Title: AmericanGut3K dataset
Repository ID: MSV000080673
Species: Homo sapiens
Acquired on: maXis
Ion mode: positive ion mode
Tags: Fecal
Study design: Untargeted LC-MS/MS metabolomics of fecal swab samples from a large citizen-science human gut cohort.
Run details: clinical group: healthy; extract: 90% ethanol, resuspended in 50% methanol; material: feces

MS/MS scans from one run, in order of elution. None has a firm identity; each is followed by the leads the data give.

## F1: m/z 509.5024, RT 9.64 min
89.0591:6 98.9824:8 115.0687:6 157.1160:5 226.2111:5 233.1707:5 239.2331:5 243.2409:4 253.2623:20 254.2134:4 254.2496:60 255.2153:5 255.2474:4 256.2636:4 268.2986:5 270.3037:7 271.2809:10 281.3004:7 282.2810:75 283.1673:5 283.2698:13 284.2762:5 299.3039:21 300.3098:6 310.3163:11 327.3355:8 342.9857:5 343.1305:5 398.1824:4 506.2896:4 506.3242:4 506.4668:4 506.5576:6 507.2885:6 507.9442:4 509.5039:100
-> Tentative composition C32H65N2O2+. This scan alone may not settle the call.

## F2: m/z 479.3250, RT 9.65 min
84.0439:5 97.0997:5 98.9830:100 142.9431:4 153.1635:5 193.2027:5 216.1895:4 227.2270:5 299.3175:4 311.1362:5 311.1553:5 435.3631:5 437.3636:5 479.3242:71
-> Tentative composition C28H44N2NaO3+. This ion alone may not settle the call. Estimated probability 0.65.
Fragment ions: m/z 479.3242 C28H44N2NaO3+ precursor; m/z 311.1362 C16H20N2NaO3+; m/z 153.1635 C11H21+; m/z 84.0439 C4H6NO+

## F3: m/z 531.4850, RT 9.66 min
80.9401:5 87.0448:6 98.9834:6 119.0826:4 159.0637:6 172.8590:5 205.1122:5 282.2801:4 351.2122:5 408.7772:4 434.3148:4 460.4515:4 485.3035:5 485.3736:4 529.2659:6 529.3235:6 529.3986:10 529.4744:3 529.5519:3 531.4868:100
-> The ion is C32H64N2NaO2+. This ion alone may not settle the call.
